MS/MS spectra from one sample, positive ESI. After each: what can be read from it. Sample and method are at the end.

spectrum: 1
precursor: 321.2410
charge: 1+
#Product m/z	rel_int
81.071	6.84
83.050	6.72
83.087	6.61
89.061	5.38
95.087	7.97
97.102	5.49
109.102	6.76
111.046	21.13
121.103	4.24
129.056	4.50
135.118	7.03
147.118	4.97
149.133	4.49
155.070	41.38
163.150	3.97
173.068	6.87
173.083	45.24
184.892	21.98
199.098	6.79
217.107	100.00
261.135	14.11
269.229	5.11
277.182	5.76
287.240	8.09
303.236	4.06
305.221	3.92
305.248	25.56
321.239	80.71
Ion formula probably C18H34NaO3+. A better scan would help confirm this. Eluted at 8.1 min.

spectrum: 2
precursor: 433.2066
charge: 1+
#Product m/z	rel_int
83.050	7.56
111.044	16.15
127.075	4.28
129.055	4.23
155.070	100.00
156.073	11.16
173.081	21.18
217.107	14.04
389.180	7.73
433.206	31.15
Peaks explained: 173.081 C8H13O4+, 155.070 C8H11O3+. Tentatively 1,4,7,14,17,20-hexaoxacyclohexacosane-8,13,21,26-tetrone, O=C1CCCCC(=O)OCCOCCOC(=O)CCCCC(=O)OCCOCCO1 (C20H32O10, [M+H]+). Likely class: Carboxylic acids and derivatives. Estimated probability 0.67. Eluted at 8.1 min.
Structure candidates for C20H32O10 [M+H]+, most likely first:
1,4,7,14,17,20-hexaoxacyclohexacosane-8,13,21,26-tetrone, O=C1CCCCC(=O)OCCOCCOC(=O)CCCCC(=O)OCCOCCO1 (0.67)
none of these (0.33)

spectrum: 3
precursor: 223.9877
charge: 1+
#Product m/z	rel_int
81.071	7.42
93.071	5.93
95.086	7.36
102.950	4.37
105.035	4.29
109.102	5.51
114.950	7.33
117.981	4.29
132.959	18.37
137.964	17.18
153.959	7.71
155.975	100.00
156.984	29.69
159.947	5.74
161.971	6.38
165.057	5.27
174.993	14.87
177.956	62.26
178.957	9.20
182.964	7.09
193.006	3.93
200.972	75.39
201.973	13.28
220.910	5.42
Reads as inorganic or metal-containing ion. Estimated probability 0.80. Eluted at 8.1 min.

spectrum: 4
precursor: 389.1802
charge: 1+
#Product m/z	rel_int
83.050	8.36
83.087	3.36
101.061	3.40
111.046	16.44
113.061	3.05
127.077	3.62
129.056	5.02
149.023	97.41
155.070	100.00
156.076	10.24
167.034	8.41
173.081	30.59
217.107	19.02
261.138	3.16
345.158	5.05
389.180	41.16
Peaks explained: 217.107 C10H17O5+, 173.081 C8H13O4+, 155.070 C8H11O3+, 149.023 C8H5O3+. Tentatively 1,4,7,14,17-pentaoxacyclotricosane-8,13,18,23-tetrone, O=C1CCCCC(=O)OCCOC(=O)CCCCC(=O)OCCOCCO1 (C18H28O9, [M+H]+). Estimated probability 0.65. Eluted at 8.1 min.
Structure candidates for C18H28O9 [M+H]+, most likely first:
1,4,7,14,17-pentaoxacyclotricosane-8,13,18,23-tetrone, O=C1CCCCC(=O)OCCOC(=O)CCCCC(=O)OCCOCCO1 (0.65)
none of these (0.35)

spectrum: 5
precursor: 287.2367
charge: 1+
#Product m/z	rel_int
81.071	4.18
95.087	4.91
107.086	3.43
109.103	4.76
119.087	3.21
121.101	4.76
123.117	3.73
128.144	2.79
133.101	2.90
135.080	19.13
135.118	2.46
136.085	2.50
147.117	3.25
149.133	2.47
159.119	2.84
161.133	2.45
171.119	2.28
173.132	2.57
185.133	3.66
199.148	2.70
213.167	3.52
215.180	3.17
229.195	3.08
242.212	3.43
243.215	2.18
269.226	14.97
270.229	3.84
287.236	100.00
Mass differences fit H2O to 269.226. Ion formula probably C18H32NaO+. This ion alone may not settle the call. Estimated probability 0.87. Eluted at 8.1 min.

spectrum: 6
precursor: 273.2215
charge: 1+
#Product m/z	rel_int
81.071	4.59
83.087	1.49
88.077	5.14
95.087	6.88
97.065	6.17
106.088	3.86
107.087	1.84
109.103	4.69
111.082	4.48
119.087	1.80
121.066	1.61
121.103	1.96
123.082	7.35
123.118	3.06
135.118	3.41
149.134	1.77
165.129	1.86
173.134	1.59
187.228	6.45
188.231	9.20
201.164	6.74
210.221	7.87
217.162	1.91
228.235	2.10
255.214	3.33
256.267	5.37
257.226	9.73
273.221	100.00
Mass differences fit H2O to 255.214. Main product ions: 201.164 C15H21+, 123.082 C8H11O+, 97.065 C6H9O+, 95.087 C7H11+. Ion formula probably C19H29O+. Estimated probability 0.81. Eluted at 8.1 min.

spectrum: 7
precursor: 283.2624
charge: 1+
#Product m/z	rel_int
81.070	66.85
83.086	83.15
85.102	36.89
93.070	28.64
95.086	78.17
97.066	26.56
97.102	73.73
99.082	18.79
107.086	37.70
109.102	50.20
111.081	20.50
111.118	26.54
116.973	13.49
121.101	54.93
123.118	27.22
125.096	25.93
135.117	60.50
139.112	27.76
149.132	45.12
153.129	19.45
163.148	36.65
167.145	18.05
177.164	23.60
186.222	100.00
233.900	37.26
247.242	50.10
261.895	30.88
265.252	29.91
Mass differences fit H2O to 265.252, 2 H2O to 247.242. Ion formula C18H35O2+; adduct and structure open. A better scan would help confirm this. Estimated probability 0.97. Eluted at 8.1 min.

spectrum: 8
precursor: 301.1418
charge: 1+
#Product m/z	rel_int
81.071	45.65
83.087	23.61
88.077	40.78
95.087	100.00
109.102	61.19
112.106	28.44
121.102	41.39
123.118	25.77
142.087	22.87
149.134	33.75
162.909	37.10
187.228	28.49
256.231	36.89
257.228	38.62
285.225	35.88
Fragments with one fitting formula: 109.102 C8H13+, 95.087 C7H11+, 81.071 C6H9+. Formula: undetermined. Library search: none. Eluted at 8.1 min.

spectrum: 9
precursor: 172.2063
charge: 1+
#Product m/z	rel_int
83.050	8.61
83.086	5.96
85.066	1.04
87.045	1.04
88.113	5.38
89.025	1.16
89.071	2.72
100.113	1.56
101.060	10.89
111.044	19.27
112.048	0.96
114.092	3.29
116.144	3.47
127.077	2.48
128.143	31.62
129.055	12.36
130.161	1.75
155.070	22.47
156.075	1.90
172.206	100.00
Mass differences fit C4H8 to 116.144. Ion formula probably C11H26N+. This spectrum alone may not be enough to confirm it. Eluted at 8.1 min.

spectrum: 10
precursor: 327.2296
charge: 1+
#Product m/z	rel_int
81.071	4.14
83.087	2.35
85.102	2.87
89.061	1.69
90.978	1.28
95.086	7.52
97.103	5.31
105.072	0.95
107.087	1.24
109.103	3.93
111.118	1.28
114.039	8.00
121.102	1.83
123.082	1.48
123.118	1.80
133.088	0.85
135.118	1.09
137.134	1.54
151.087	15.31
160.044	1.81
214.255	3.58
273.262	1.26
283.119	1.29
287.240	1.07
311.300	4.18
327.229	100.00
Ion formula probably C20H32NaO2+. This ion alone may not settle the call. Estimated probability 0.89. Eluted at 8.1 min.

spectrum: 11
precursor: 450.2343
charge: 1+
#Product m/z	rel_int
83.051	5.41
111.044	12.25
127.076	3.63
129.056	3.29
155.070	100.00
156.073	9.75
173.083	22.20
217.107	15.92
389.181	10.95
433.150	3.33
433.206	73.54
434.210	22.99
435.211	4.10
Mass differences fit NH3 to 433.206. Fragments: 433.206 C20H33O10+, 173.083 C8H13O4+, 155.070 C8H11O3+. Likely 1,4,7,14,17,20-hexaoxacyclohexacosane-8,13,21,26-tetrone, O=C1CCCCC(=O)OCCOCCOC(=O)CCCCC(=O)OCCOCCO1 (C20H32O10, [M+NH4]+). Likely class: Carboxylic acids and derivatives. Estimated probability 0.74. Eluted at 8.1 min.
Structure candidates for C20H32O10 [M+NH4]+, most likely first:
1,4,7,14,17,20-hexaoxacyclohexacosane-8,13,21,26-tetrone, O=C1CCCCC(=O)OCCOCCOC(=O)CCCCC(=O)OCCOCCO1 (0.74)
none of these (0.26)

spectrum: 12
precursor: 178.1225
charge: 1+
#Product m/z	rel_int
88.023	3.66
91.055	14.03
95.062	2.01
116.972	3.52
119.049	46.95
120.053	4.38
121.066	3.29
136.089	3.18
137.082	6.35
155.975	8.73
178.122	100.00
Mass differences fit C3H9N to 119.049. Ion formula C11H16NO+; adduct and structure open. A better scan would help confirm this. Estimated probability 0.97. Eluted at 8.1 min.

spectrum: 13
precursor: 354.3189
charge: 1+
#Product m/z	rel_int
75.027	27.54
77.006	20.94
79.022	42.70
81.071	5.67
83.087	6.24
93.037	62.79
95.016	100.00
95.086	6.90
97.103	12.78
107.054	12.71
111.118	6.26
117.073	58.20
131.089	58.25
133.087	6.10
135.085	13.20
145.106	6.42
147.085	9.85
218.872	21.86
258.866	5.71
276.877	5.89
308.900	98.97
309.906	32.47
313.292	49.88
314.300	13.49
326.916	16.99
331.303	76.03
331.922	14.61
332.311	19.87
Fragments with one fitting formula: 111.118 C8H15+, 97.103 C7H13+, 95.086 C7H11+. Formula: undetermined. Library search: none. Eluted at 8.1 min.

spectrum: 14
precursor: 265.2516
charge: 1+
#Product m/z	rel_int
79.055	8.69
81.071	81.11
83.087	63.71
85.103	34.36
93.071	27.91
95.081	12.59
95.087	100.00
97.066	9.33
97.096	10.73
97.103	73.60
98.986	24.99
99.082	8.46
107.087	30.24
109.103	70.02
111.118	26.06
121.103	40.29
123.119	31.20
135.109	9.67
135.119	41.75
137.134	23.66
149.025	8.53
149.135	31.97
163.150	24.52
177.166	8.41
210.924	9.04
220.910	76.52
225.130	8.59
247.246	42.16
Fragments with one fitting formula: 97.103 C7H13+, 95.087 C7H11+, 81.071 C6H9+. Formula: undetermined. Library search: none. Eluted at 8.1 min.

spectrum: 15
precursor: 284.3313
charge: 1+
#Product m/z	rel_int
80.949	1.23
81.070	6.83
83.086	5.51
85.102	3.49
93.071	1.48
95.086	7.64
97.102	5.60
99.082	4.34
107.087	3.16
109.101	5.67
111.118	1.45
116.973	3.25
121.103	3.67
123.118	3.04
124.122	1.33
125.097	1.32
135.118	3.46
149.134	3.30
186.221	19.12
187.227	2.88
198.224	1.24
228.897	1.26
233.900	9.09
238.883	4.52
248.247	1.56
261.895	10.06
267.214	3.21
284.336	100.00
Fragments with one fitting formula: 85.102 C6H13+, 83.086 C6H11+, 81.070 C6H9+. Formula: undetermined. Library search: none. Eluted at 8.1 min.

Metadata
Source: Homo sapiens
MS platform: Q Exactive
Preparation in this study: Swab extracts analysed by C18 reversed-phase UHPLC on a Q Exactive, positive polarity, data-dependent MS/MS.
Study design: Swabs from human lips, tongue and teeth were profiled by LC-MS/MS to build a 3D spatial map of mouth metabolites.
Method: C18 RP-UHPLC, Q Exactive, positive mode
Material: mouth swab
Data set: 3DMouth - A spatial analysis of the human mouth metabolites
